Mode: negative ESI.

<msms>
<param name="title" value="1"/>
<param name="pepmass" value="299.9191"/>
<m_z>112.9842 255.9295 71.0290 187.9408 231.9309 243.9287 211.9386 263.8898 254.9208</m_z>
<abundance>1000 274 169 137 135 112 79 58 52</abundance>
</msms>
Reads as inorganic or metal-containing ion. Eluted at 2078 s. Energy setting: 21.5.

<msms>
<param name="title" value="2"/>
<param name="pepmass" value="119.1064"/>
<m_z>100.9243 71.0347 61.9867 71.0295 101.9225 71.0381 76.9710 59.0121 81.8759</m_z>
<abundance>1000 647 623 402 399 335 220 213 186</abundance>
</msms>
Reads as inorganic or metal-containing ion. A better scan would help confirm this. The spectrum may be mixed. Eluted at 2078 s. Energy setting: 21.5.

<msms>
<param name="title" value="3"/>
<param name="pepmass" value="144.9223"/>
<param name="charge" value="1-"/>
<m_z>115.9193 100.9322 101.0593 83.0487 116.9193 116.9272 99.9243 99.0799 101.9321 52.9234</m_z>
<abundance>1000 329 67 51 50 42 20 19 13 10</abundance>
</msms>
Reads as inorganic or metal-containing ion. Eluted at 2078 s. Energy setting: 21.5.

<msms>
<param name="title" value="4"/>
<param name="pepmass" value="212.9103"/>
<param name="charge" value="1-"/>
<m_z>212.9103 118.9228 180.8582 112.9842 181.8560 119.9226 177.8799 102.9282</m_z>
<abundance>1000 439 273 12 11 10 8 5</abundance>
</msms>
Reads as inorganic or metal-containing ion. Eluted at 2078 s. Energy setting: 21.5.

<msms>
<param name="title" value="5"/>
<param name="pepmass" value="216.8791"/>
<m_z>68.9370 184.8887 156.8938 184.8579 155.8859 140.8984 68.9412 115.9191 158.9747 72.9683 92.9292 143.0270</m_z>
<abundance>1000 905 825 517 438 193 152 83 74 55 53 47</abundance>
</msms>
Reads as inorganic or metal-containing ion. Eluted at 2078 s. Energy setting: 21.5.

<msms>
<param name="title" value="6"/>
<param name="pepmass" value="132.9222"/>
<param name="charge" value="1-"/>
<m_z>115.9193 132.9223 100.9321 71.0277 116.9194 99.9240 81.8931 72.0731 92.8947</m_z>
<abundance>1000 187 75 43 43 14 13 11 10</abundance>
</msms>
Reads as inorganic or metal-containing ion. Eluted at 2079 s. Energy setting: 21.5.

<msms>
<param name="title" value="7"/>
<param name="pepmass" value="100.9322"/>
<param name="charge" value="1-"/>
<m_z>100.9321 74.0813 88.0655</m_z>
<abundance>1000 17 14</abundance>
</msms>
Reads as inorganic or metal-containing ion. A better scan would help confirm this. Eluted at 2079 s. Energy setting: 21.5.

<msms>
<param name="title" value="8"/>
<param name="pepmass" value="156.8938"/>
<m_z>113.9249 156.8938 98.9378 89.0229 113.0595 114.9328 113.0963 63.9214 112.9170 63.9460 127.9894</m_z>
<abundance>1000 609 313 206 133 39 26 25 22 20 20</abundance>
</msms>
Reads as inorganic or metal-containing ion. The spectrum may be mixed. Eluted at 2080 s. Energy setting: 21.5.

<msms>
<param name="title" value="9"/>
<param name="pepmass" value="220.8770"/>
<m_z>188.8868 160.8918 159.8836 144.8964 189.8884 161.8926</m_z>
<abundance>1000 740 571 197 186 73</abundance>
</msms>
Reads as inorganic or metal-containing ion. Eluted at 2080 s. Energy setting: 21.5.

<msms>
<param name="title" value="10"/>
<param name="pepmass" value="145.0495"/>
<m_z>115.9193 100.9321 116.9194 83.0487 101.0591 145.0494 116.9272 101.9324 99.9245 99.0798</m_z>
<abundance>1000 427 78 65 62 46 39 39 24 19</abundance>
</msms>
Reads as inorganic or metal-containing ion. The spectrum may be mixed. Eluted at 2080 s. Energy setting: 21.5.

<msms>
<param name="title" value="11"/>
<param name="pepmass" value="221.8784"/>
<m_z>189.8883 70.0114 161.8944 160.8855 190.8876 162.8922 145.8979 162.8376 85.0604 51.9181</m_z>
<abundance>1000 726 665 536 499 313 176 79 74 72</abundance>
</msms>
Reads as inorganic or metal-containing ion. Eluted at 2080 s. Energy setting: 21.5.

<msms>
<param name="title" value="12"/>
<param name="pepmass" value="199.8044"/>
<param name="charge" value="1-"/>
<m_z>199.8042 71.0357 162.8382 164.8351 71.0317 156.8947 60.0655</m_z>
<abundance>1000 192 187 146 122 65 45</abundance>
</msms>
Reads as inorganic or metal-containing ion. A better scan would help confirm this. Eluted at 2082 s. Energy setting: 21.5.

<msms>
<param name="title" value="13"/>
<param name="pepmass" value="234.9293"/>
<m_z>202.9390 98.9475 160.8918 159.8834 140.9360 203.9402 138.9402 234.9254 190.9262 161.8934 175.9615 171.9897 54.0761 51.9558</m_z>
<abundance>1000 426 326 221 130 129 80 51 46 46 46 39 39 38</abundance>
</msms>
Reads as inorganic or metal-containing ion. Eluted at 2083 s. Energy setting: 21.5.

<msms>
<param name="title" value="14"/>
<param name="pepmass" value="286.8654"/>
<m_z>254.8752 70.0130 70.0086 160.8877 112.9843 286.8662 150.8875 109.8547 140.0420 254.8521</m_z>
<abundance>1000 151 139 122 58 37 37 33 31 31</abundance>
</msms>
Reads as inorganic or metal-containing ion. A better scan would help confirm this. Eluted at 2083 s. Energy setting: 21.5.

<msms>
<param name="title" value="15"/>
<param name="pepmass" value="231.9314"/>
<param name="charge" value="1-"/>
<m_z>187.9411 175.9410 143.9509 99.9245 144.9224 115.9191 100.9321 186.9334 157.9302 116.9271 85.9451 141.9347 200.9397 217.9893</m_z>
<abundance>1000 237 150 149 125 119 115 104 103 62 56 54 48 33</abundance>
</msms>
Reads as inorganic or metal-containing ion. Eluted at 2083 s. Energy setting: 21.5.

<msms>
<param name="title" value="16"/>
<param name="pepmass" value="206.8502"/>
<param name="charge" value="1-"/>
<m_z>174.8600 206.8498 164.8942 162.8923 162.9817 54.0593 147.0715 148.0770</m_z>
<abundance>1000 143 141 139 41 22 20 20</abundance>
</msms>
Reads as inorganic or metal-containing ion. Eluted at 2083 s. Energy setting: 21.5.

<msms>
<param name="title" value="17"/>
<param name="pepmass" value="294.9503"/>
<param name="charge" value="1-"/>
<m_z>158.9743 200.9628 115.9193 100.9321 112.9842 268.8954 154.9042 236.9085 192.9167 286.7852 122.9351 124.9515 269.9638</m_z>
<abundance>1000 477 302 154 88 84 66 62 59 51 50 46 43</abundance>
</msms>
Reads as inorganic or metal-containing ion. Eluted at 2084 s. Energy setting: 21.5.

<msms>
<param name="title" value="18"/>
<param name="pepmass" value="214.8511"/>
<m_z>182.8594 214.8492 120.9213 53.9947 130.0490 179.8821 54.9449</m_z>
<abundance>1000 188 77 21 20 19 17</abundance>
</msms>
Reads as inorganic or metal-containing ion. A better scan would help confirm this. The spectrum may be mixed. Eluted at 2084 s. Energy setting: 21.5.

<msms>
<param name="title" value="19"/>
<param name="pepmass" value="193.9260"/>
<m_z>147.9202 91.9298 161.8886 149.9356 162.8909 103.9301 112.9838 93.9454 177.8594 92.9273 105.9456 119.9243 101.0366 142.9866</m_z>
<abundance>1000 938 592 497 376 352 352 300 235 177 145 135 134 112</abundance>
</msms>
Reads as inorganic or metal-containing ion. The spectrum may be mixed. Eluted at 2084 s. Energy setting: 21.5.

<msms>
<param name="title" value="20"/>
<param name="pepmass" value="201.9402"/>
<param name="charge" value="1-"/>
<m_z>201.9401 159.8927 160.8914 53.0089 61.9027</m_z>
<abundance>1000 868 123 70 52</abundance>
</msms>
Reads as inorganic or metal-containing ion. A better scan would help confirm this. Eluted at 2084 s. Energy setting: 21.5.

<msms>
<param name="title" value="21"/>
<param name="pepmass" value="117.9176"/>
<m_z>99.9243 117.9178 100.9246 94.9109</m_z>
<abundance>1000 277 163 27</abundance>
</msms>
Reads as inorganic or metal-containing ion. A better scan would help confirm this. The spectrum may be mixed. Eluted at 2084 s. Energy setting: 21.5.

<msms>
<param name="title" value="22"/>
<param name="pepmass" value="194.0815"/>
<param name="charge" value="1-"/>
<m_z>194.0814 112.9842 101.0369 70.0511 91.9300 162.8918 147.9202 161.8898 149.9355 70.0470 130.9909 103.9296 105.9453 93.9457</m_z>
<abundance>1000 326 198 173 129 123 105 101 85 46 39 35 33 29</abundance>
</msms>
Reads as inorganic or metal-containing ion. A better scan would help confirm this. The spectrum may be mixed. Eluted at 2086 s. Energy setting: 21.5.

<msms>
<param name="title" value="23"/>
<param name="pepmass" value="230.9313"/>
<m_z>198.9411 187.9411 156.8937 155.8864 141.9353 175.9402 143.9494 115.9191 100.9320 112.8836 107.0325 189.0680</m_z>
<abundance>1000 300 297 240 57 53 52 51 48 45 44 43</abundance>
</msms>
Reads as inorganic or metal-containing ion. Eluted at 2086 s. Energy setting: 21.5.

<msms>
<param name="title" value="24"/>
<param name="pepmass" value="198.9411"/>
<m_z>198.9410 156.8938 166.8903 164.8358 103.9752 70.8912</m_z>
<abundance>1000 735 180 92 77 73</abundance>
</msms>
Reads as inorganic or metal-containing ion. The spectrum may be mixed. Eluted at 2086 s. Energy setting: 21.5.

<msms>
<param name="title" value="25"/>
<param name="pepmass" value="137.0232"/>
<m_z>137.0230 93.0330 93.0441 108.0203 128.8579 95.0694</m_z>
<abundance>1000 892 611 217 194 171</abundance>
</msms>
Reads as inorganic or metal-containing ion. A better scan would help confirm this. The spectrum may be mixed. Eluted at 2086 s. Energy setting: 21.5.

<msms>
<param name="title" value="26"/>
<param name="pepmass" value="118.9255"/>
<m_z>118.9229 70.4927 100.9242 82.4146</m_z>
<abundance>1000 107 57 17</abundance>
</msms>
Reads as inorganic or metal-containing ion. A better scan would help confirm this. Eluted at 2086 s. Energy setting: 21.5.

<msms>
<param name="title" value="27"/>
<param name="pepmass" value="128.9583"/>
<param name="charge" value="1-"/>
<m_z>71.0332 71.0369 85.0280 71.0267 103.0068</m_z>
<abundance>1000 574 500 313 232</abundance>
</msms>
Reads as inorganic or metal-containing ion. A better scan would help confirm this. The spectrum may be mixed. Eluted at 2086 s. Energy setting: 21.5.

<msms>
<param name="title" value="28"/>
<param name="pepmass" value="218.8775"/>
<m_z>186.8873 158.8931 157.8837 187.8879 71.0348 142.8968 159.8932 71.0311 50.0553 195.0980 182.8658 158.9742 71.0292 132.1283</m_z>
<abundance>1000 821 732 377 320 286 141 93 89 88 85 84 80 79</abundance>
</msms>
Reads as inorganic or metal-containing ion. Eluted at 2087 s. Energy setting: 21.5.

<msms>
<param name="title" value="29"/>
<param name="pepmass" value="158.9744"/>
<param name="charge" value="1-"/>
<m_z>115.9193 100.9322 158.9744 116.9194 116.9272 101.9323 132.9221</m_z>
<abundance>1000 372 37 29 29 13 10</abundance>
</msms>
Reads as inorganic or metal-containing ion. Eluted at 2087 s. Energy setting: 21.5.

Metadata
Organism or sample type: Solanum lycopersicum
Instrument: Thermo Q Exactive Plus Orbitrap
Strain: Moneymaker
Treatment: control (no waterlogging)
Extract: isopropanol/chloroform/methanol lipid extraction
Material: roots
Method: C30 reversed phase, negative mode
Study: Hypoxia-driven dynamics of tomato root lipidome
